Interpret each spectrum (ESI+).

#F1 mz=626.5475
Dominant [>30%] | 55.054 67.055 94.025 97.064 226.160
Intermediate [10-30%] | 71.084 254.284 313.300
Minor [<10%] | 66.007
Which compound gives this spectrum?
Fragments with one fitting formula: 67.055 C5H7+, 55.054 C4H7+. It comes off at 12.8 min.

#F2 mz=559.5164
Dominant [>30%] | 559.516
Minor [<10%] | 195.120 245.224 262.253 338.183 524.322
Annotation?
Tentatively N-[2-(hexadecanoylamino)ethyl]hexadecanamide, CCCCCCCCCCCCCCCC(=O)NCCNC(=O)CCCCCCCCCCCCCCC or a related isomer (C34H68N2O2, [M+Na]+). Another ion of the same compound would help confirm this. It comes off at 12.9 min.

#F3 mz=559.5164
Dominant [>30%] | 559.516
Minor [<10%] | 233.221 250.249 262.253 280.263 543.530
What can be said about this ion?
Tentatively N-[2-(hexadecanoylamino)ethyl]hexadecanamide, CCCCCCCCCCCCCCCC(=O)NCCNC(=O)CCCCCCCCCCCCCCC or a related isomer (C34H68N2O2, [M+Na]+). Another ion of the same compound would help confirm this. It comes off at 12.9 min.

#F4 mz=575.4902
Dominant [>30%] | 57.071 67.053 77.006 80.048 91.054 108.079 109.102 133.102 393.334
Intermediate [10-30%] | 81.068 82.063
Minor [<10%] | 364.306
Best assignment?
Fragments with one fitting formula: 91.054 C7H7+, 57.071 C4H9+. Possible markers: 91.054 (benzyl or tropylium). It comes off at 12.9 min.

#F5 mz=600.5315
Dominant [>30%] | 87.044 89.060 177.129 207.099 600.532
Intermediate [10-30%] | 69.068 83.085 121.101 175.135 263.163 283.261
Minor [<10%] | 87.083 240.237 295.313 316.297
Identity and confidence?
Fragments with one fitting formula: 89.060 C4H9O2+, 87.044 C4H7O2+, 83.085 C6H11+. Possible markers: 89.060 (polyethylene glycol unit). It comes off at 12.9 min.

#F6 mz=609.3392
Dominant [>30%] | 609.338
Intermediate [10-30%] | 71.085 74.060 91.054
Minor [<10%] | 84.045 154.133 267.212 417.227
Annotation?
Best ion formula, uncertain: C34H50NaO8+. This scan alone may not settle the call. It comes off at 12.9 min.

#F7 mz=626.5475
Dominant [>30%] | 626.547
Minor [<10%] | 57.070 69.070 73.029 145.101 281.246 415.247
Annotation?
Fragments with one fitting formula: 145.101 C11H13+, 69.070 C5H9+, 57.070 C4H9+. Tentative formulas, best first: C41H72NO3+ 0.10. It comes off at 12.8 min.

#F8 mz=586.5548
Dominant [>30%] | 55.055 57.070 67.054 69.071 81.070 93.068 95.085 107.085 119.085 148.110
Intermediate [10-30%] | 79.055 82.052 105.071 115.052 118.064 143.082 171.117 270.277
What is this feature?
Fragments with one fitting formula: 95.085 C7H11+, 81.070 C6H9+, 57.070 C4H9+. It comes off at 12.8 min.

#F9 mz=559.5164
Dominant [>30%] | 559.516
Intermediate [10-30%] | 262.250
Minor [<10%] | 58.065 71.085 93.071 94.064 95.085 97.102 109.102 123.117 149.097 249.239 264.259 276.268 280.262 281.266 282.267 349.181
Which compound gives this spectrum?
Best ion formula, uncertain: C34H68N2NaO2+. Another ion of the same compound would help confirm this. It comes off at 12.9 min.

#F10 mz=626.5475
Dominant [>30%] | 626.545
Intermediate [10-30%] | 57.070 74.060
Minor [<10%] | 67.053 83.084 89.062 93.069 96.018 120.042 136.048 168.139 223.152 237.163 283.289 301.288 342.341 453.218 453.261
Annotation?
Fragments with one fitting formula: 93.069 C7H9+, 74.060 C3H8NO+, 57.070 C4H9+. It comes off at 12.8 min.

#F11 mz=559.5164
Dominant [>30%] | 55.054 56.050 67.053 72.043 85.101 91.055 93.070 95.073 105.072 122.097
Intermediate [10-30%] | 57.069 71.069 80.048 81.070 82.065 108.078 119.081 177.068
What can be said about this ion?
Likely formula C34H68N2O2 ([M+Na]+, ion C34H68N2NaO2+). Another ion of the same compound would help confirm this. It comes off at 12.8 min.

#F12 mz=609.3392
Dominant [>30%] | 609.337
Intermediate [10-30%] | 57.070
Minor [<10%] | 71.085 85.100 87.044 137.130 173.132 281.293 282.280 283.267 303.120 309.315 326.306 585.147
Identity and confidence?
Best ion formula, uncertain: C34H50NaO8+. This scan alone may not settle the call. It comes off at 12.9 min.

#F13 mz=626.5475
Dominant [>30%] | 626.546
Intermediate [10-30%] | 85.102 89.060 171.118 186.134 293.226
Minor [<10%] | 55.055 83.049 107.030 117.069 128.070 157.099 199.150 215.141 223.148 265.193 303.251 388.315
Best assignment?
Fragments with one fitting formula: 171.118 C13H15+, 89.060 C4H9O2+, 55.055 C4H7+. Possible markers: 89.060 (polyethylene glycol unit). It comes off at 12.9 min.

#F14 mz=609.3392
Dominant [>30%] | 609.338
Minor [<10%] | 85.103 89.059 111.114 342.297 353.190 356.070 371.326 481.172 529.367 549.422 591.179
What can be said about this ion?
Best ion formula, uncertain: C34H50NaO8+. This scan alone may not settle the call. It comes off at 12.9 min.

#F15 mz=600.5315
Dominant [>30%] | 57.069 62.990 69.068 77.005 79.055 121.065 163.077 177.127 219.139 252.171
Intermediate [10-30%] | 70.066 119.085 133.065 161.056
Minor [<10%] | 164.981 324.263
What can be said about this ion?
Fragments with one fitting formula: 121.065 C8H9O+, 79.055 C6H7+, 70.066 C4H8N+. Possible markers: 70.066 (proline immonium). It comes off at 12.9 min.

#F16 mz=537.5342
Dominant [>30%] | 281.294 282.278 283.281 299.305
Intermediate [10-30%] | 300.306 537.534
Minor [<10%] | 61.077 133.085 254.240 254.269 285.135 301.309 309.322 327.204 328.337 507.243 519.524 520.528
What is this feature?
Assigned ions: 519.524 C34H67N2O+, 299.305 C18H39N2O+, 282.278 C18H36NO+, 281.294 C18H37N2+, 61.077 C2H9N2+. Tentatively N-[2-(hexadecanoylamino)ethyl]hexadecanamide, CCCCCCCCCCCCCCCC(=O)NCCNC(=O)CCCCCCCCCCCCCCC or a related isomer (C34H68N2O2, [M+H]+). Likely class: Fatty Acyls. It comes off at 12.8 min.
Possible structures for C34H68N2O2 [M+H]+ (probability): N-[2-(hexadecanoylamino)ethyl]hexadecanamide, CCCCCCCCCCCCCCCC(=O)NCCNC(=O)CCCCCCCCCCCCCCC: 66% | something else: 34%

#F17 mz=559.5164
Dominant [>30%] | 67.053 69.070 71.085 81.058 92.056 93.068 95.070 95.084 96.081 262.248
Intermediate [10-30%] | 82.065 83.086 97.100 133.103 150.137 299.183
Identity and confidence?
Likely formula C34H68N2O2 ([M+Na]+, ion C34H68N2NaO2+). Another ion of the same compound would help confirm this. It comes off at 12.8 min.

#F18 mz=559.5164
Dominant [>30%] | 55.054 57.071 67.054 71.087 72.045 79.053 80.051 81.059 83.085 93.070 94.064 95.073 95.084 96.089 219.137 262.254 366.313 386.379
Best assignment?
Best ion formula, uncertain: C34H68N2NaO2+. Another ion of the same compound would help confirm this. It comes off at 12.9 min.

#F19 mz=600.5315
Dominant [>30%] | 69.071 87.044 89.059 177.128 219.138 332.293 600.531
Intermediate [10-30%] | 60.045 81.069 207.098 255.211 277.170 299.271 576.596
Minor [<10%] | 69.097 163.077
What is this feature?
Fragments with one fitting formula: 89.059 C4H9O2+, 87.044 C4H7O2+, 60.045 C2H6NO+. Possible markers: 89.059 (polyethylene glycol unit). It comes off at 12.9 min.

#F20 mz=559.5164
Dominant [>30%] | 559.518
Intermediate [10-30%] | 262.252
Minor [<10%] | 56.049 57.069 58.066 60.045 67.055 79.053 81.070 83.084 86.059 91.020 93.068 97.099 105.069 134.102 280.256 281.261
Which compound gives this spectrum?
Best ion formula, uncertain: C34H68N2NaO2+. Another ion of the same compound would help confirm this. It comes off at 12.9 min.

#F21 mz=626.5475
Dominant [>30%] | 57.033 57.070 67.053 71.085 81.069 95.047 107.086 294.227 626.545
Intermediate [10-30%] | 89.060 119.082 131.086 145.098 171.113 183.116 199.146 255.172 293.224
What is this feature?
Fragments with one fitting formula: 81.069 C6H9+, 71.085 C5H11+, 67.053 C5H7+. It comes off at 12.9 min.

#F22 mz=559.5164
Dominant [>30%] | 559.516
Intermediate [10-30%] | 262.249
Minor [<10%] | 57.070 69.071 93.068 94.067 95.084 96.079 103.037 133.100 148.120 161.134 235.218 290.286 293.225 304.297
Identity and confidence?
Likely formula C34H68N2O2 ([M+Na]+, ion C34H68N2NaO2+). Another ion of the same compound would help confirm this. It comes off at 12.9 min.

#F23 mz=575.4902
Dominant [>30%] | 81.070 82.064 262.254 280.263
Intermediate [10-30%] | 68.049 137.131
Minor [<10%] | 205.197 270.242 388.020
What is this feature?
Fragments with one fitting formula: 82.064 C5H8N+, 81.070 C6H9+, 68.049 C4H6N+. Tentative formulas, best first: C34H63N4O3+ 0.17. It comes off at 12.9 min.

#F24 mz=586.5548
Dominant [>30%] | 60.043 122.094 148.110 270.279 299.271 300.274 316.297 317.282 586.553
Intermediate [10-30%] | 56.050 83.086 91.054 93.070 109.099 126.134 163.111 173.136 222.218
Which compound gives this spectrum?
Fragments with one fitting formula: 93.070 C7H9+, 83.086 C6H11+, 56.050 C3H6N+. It comes off at 12.8 min.

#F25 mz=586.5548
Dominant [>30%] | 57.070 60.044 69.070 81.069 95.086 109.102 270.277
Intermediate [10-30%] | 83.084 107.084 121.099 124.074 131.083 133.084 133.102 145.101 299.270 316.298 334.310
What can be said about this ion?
Fragments with one fitting formula: 95.086 C7H11+, 81.069 C6H9+, 57.070 C4H9+. It comes off at 12.8 min.

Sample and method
Species: Tunicata
Acquired on: 6545 Q-TOF LC/MS
Preparation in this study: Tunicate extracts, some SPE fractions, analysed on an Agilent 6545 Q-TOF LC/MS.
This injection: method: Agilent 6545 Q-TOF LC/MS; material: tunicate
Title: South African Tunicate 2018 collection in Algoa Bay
